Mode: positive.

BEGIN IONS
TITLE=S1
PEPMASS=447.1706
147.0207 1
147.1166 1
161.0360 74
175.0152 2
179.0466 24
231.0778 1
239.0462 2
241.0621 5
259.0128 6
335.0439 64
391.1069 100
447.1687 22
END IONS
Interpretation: Neutral losses: C4H8 to 391.1069. Candidate ion formulas, none certain: C20H33O7P2+ (score 0.14, explains 100%). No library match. Eluted at 13.8 min.

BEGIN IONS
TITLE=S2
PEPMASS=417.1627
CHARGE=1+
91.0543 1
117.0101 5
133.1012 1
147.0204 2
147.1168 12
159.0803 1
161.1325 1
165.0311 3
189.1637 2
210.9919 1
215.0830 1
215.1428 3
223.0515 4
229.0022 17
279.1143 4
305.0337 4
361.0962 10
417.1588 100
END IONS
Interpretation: Fragments with one fitting formula: 161.1325 C12H17+, 147.1168 C11H15+, 133.1012 C10H13+. Formula: undetermined. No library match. Eluted at 13.9 min.

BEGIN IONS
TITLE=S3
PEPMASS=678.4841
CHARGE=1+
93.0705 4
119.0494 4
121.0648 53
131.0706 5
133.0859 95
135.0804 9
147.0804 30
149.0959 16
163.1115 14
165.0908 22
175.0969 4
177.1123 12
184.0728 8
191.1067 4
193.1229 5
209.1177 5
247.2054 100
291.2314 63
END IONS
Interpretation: [M+NH4]+ of C35H64O11; a weak lead is CCCCCCCCCc1ccc(OCCOCCOCCOCCOCCOCCOCCOCCOCCOCCO)cc1 or something close to it. Eluted at 13.9 min.
Chance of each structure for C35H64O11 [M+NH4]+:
- CCCCCCCCCc1ccc(OCCOCCOCCOCCOCCOCCOCCOCCOCCOCCO)cc1 (0.27)
- CC(C)CC(C)CC(C)c1ccc(OCCOCCOCCOCCOCCOCCOCCOCCOCCOCCO)cc1 (0.06)
- CCC(C)CCC(CC)c1ccc(OCCOCCOCCOCCOCCOCCOCCOCCOCCOCCO)cc1 (0.06)
- CCCCCCC(C)(C)c1ccc(OCCOCCOCCOCCOCCOCCOCCOCCOCCOCCO)cc1 (0.04)
- CC(C)CCCCCCc1ccc(OCCOCCOCCOCCOCCOCCOCCOCCOCCOCCO)cc1 (0.03)
- none of these (0.54)
Peaks:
- 291.2314: C19H31O2+
- 247.2054: C17H27O+
- 209.1177: C12H17O3+
- 193.1229: C12H17O2+
- 177.1123: C8H17O4+
- 165.0908: C10H13O2+
- 163.1115: C11H15O+
- 149.0959: C10H13O+
- 147.0804: C10H11O+
- 135.0804: C9H11O+
- 133.0859: C6H13O3+
- 131.0706: C6H11O3+
- 121.0648: C8H9O+

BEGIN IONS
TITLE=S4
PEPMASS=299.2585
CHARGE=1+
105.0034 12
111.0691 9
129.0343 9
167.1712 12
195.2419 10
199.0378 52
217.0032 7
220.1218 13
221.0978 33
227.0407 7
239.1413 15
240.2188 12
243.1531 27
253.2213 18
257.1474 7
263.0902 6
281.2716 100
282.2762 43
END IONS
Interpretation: Tentative composition C18H35O3+. This scan alone may not settle the call. Some main peaks are unassigned, so the spectrum may be mixed. Eluted at 14.1 min.

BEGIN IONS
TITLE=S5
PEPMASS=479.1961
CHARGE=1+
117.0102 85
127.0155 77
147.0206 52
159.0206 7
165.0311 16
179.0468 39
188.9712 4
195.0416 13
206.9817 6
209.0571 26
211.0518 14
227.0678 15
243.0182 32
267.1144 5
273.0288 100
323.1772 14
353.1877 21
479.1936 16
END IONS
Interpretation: C21H37O8P2+; most likely C21H36O8P2 as [M+H]+. No structure assigned. Eluted at 14.1 min.
Chance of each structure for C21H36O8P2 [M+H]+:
- COP(=O)(OC)OCC1(CO)COP(Oc2ccc(C(C)(C)C)cc2C(C)(C)C)OC1 (in silico) (0.13)
- none of these (0.87)
Peaks:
- 479.1936: C21H37O8P2+ precursor
- 353.1877: C19H30O4P+
- 323.1772: C18H28O3P+
- 273.0288: C7H15O7P2+
- 267.1144: C14H20O3P+
- 243.0182: C6H13O6P2+
- 211.0518: C10H12O3P+
- 209.0571: C7H14O5P+
- 206.9817: C2H9O7P2+
- 195.0416: C6H12O5P+
- 179.0468: C6H12O4P+
- 165.0311: C5H10O4P+
- 159.0206: C6H8O3P+
- 147.0206: C5H8O3P+
- 127.0155: C2H8O4P+

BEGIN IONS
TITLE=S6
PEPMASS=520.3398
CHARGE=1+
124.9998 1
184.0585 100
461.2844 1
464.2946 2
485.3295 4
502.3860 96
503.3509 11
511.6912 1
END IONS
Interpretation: Tentative composition C26H51NO7P+. This scan alone may not settle the call. Some main peaks are unassigned, so the spectrum may be mixed. Eluted at 14.2 min.

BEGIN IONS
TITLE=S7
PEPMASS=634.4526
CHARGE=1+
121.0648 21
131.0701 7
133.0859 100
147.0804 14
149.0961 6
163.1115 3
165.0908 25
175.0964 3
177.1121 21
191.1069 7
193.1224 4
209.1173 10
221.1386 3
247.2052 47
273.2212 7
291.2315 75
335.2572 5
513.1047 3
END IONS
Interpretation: Tentatively Nonoxynol-9, CCCCCCCCCc1ccc(OCCOCCOCCOCCOCCOCCOCCOCCOCCO)cc1 (C33H60O10, [M+NH4]+). Likely class: Phenol ethers. Eluted at 14.2 min.
Chance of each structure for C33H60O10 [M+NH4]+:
- Nonoxynol-9, CCCCCCCCCc1ccc(OCCOCCOCCOCCOCCOCCOCCOCCOCCO)cc1 (0.52)
- CCC(C)CCC(CC)c1ccc(OCCOCCOCCOCCOCCOCCOCCOCCOCCO)cc1 (0.07)
- CCC(C)CC(C)(CC)c1ccc(OCCOCCOCCOCCOCCOCCOCCOCCOCCO)cc1 (0.06)
- CCCCCCC(C)(C)c1ccc(OCCOCCOCCOCCOCCOCCOCCOCCOCCO)cc1 (0.05)
- none of these (0.30)
Peaks:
- 335.2572: C21H35O3+
- 291.2315: C19H31O2+
- 273.2212: C19H29O+
- 247.2052: C17H27O+
- 209.1173: C12H17O3+
- 193.1224: C12H17O2+
- 191.1069: C12H15O2+
- 177.1121: C8H17O4+
- 165.0908: C10H13O2+
- 149.0961: C10H13O+
- 147.0804: C10H11O+
- 133.0859: C6H13O3+
- 131.0701: C6H11O3+
- 121.0648: C8H9O+

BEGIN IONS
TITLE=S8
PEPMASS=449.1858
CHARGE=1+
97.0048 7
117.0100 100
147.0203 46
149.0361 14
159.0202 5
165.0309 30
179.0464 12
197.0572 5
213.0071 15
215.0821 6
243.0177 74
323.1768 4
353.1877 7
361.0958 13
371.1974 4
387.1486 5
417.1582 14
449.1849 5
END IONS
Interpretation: Tentative composition C20H35O7P2+. Eluted at 14.2 min.
Peaks:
- 449.1849: C20H35O7P2+ precursor
- 417.1582: C19H31O6P2+
- 387.1486: C18H29O5P2+
- 361.0958: C15H23O6P2+
- 353.1877: C19H30O4P+
- 323.1768: C18H28O3P+
- 243.0177: C6H13O6P2+
- 215.0821: C10H16O3P+
- 213.0071: C5H11O5P2+
- 179.0464: C6H12O4P+
- 165.0309: C5H10O4P+
- 159.0202: C6H8O3P+
- 149.0361: C5H10O3P+
- 147.0203: C5H8O3P+
- 97.0048: CH6O3P+

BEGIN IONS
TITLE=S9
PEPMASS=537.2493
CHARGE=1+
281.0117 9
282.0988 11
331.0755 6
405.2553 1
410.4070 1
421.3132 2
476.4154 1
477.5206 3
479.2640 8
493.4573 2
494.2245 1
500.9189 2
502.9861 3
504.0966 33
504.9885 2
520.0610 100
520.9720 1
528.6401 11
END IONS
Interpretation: Likely siloxane background ion. This scan alone may not settle the call. Eluted at 14.3 min.

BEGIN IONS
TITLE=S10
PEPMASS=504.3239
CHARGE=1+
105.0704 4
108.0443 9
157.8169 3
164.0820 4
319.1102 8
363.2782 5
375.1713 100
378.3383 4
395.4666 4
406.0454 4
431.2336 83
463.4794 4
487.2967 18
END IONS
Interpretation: Tentative composition C29H47NO4P+. Eluted at 14.3 min.
Chance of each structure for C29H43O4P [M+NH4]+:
- CC(C)(C)c1cc2c(c(C(C)(C)C)c1)OP(=O)(O)Oc1c(cc(C(C)(C)C)cc1C(C)(C)C)C2 (0.37)
- none of these (0.63)
Peaks:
- 487.2967: C29H44O4P+
- 431.2336: C25H36O4P+
- 375.1713: C21H28O4P+
- 319.1102: C17H20O4P+

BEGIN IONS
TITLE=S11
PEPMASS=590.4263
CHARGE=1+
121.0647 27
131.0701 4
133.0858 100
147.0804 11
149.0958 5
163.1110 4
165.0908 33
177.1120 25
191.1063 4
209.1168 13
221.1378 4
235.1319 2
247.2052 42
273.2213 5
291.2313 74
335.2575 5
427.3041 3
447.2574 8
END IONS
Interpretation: [M+NH4]+ of C31H56O9; a weak lead is CCCCCCCCCc1ccc(OCCOCCOCCOCCOCCOCCOCCOCCO)cc1 or something close to it. Eluted at 14.4 min.
Chance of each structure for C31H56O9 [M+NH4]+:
- CCCCCCCCCc1ccc(OCCOCCOCCOCCOCCOCCOCCOCCO)cc1 (0.32)
- CCCCCCC(C)(C)c1ccc(OCCOCCOCCOCCOCCOCCOCCOCCO)cc1 (0.06)
- CCC(C)CCC(CC)c1ccc(OCCOCCOCCOCCOCCOCCOCCOCCO)cc1 (0.04)
- CCCCC(CCCC)c1ccc(OCCOCCOCCOCCOCCOCCOCCOCCO)cc1 (0.04)
- CCCCCC(C)(CC)c1ccc(OCCOCCOCCOCCOCCOCCOCCOCCO)cc1 (0.03)
- none of these (0.51)
Peaks:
- 447.2574: C22H39O9+
- 291.2313: C19H31O2+
- 273.2213: C19H29O+
- 247.2052: C17H27O+
- 209.1168: C12H17O3+
- 191.1063: C12H15O2+
- 165.0908: C10H13O2+
- 149.0958: C10H13O+
- 147.0804: C10H11O+
- 121.0647: C8H9O+

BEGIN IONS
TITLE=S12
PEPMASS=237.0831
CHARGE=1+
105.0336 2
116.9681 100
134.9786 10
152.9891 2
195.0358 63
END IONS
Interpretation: Reads as calcium adduct ion (CaC8H21O3S+). Eluted at 14.4 min.

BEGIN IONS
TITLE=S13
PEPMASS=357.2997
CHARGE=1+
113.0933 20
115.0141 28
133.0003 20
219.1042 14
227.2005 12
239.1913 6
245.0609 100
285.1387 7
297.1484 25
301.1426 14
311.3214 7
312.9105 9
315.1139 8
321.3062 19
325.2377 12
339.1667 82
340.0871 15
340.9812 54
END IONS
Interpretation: The ion is C21H41O4+. This scan alone may not settle the call. Some main peaks are unassigned, so the spectrum may be mixed. Eluted at 14.5 min.

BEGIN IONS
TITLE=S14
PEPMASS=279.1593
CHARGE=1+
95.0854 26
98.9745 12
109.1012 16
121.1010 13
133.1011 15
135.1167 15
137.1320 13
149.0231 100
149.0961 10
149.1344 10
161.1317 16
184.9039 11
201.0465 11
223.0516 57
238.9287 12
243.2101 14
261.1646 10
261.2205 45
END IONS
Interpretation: [M+H]+ of C16H22O4; a weak lead is Dibutyl phthalate, CCCCOC(=O)c1ccccc1C(=O)OCCCC or something close to it. Likely class: Benzene and substituted derivatives. Eluted at 14.5 min.
Chance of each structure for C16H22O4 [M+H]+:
- Dibutyl phthalate, CCCCOC(=O)c1ccccc1C(=O)OCCCC (0.09)
- Octyl hydrogen phthalate, CCCCCCCCOC(=O)c1ccccc1C(=O)O (0.03)
- none of these (0.88)
Peaks:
- 161.1317: C12H17+
- 149.0961: C10H13O+
- 149.0231: C8H5O3+
- 137.1320: C10H17+
- 135.1167: C10H15+
- 133.1011: C10H13+
- 121.1010: C9H13+
- 109.1012: C8H13+
- 95.0854: C7H11+

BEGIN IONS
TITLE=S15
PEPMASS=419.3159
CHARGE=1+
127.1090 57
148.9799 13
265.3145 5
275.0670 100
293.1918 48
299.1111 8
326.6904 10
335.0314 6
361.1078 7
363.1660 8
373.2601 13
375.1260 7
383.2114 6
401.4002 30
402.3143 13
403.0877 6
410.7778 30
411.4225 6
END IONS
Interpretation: Tentative composition C26H43O4+. Some main peaks are unassigned, so the spectrum may be mixed. Eluted at 14.6 min.

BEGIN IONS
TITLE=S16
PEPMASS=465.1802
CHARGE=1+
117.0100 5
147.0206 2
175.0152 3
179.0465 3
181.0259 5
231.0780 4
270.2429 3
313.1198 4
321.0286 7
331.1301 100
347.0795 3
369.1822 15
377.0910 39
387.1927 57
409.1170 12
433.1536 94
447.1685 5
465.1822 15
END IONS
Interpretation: Neutral losses: CH4O to 433.1536, C4H8 to 409.1170. Candidate ion formulas, none certain: C20H35O8P2+ (score 0.60, explains 97%). The first would be C20H34O8P2 as [M+H]+. Under C20H35O8P2+: fragment formulas: 447.1685 C20H33O7P2+, 433.1536 C19H31O7P2+, 409.1170 C16H27O8P2+, 377.0910 C15H23O7P2+, 369.1822 C19H30O5P+, 321.0286 C11H15O7P2+, 181.0259 C5H10O5P+. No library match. Eluted at 14.9 min.

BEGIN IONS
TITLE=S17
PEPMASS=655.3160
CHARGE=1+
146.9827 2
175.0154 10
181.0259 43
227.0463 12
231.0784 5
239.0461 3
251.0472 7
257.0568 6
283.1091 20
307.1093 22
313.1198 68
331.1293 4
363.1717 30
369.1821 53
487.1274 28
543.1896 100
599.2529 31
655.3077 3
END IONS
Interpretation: Neutral losses: C4H8 to 599.2529. Candidate ion formulas, none certain: C40H44N2NaO5+ (score 0.20, explains 98%). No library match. Eluted at 15.0 min.

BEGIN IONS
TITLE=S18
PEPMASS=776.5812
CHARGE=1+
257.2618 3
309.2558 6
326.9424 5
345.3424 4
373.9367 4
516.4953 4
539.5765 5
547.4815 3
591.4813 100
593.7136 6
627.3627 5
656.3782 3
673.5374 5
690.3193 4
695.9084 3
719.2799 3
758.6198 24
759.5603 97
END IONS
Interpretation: Tentative composition C42H83NO9P+. This scan alone may not settle the call. Eluted at 15.0 min.

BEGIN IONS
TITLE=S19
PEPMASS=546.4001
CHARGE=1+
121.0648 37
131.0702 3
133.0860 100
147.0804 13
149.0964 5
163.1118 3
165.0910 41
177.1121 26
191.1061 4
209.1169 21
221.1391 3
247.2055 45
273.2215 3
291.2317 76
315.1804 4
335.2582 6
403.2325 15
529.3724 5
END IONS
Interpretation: [M+NH4]+ of C29H52O8; a weak lead is CCCCCCCCCc1ccc(OCCOCCOCCOCCOCCOCCOCCO)cc1 or something close to it. Eluted at 15.0 min.
Chance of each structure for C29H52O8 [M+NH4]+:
- CCCCCCCCCc1ccc(OCCOCCOCCOCCOCCOCCOCCO)cc1 (0.18)
- CCCCCCC(C)(C)c1ccc(OCCOCCOCCOCCOCCOCCOCCO)cc1 (0.17)
- none of these (0.65)
Peaks:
- 529.3724: C29H53O8+
- 403.2325: C20H35O8+
- 315.1804: C16H27O6+
- 291.2317: C19H31O2+
- 247.2055: C17H27O+
- 209.1169: C12H17O3+
- 191.1061: C12H15O2+
- 165.0910: C10H13O2+
- 149.0964: C10H13O+
- 147.0804: C10H11O+
- 121.0648: C8H9O+

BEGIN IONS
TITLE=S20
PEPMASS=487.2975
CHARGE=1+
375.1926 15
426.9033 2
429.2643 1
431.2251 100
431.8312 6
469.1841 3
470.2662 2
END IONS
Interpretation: The ion is C29H44O4P+. This scan alone may not settle the call. Some main peaks are unassigned, so the spectrum may be mixed. Eluted at 15.1 min.

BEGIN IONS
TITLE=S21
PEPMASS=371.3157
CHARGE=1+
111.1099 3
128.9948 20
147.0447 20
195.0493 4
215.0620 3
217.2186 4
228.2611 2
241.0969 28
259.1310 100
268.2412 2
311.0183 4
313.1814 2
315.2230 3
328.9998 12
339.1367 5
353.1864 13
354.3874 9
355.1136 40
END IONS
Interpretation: The ion is C22H43O4+. This scan alone may not settle the call. Some main peaks are unassigned, so the spectrum may be mixed. Eluted at 15.1 min.

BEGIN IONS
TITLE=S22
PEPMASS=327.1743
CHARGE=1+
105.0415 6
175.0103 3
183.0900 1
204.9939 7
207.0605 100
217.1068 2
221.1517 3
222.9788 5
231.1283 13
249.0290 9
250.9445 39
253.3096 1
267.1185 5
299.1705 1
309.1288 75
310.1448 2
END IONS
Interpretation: Tentative composition C24H23O+. This scan alone may not settle the call. Some main peaks are unassigned, so the spectrum may be mixed. Eluted at 15.2 min.

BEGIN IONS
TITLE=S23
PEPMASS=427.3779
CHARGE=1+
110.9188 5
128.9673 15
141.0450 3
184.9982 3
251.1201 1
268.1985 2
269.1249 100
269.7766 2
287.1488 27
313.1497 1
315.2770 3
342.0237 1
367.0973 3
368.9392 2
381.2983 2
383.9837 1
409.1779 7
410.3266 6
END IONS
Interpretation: The ion is C26H51O4+. This scan alone may not settle the call. Some main peaks are unassigned, so the spectrum may be mixed. Eluted at 15.5 min.

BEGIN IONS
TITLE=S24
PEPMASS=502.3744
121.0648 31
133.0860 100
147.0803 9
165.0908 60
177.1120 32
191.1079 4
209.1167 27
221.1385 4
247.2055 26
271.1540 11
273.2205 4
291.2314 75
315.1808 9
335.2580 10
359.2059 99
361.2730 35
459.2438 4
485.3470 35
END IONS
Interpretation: [M+NH4]+ of C27H48O7; a weak lead is CCCCCCCCCc1ccc(OCCOCCOCCOCCOCCOCCO)cc1 or something close to it. Eluted at 15.5 min.
Chance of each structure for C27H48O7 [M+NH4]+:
- CCCCCCCCCc1ccc(OCCOCCOCCOCCOCCOCCO)cc1 (0.21)
- CCCCCCC(C)(C)c1ccc(OCCOCCOCCOCCOCCOCCO)cc1 (0.09)
- none of these (0.70)
Peaks:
- 485.3470: C27H49O7+
- 359.2059: C18H31O7+
- 315.1808: C16H27O6+
- 271.1540: C14H23O5+
- 247.2055: C17H27O+
- 209.1167: C12H17O3+
- 165.0908: C10H13O2+
- 147.0803: C10H11O+
- 121.0648: C8H9O+

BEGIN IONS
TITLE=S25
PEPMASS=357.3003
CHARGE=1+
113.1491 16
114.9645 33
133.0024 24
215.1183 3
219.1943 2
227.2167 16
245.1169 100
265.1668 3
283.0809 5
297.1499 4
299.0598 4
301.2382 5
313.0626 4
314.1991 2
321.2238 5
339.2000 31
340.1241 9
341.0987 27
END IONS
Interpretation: The ion is C21H41O4+. This scan alone may not settle the call. Some main peaks are unassigned, so the spectrum may be mixed. Eluted at 15.6 min.

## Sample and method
Organism or sample type: Homo sapiens
Acquired on: LTQ Orbitrap Velos
Study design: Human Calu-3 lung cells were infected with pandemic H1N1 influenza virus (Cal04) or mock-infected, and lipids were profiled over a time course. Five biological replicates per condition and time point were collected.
Run details: strain: Calu-3; extract: MPLEx chloroform/methanol, organic phase (lipids); time: 48 h; material: cultured lung cells, lipid extract; treatment: pandemic H1N1 influenza virus (Cal04); method: lipidomics LC-MS/MS, positive mode, C18 column, LTQ Orbitrap Velos
Project: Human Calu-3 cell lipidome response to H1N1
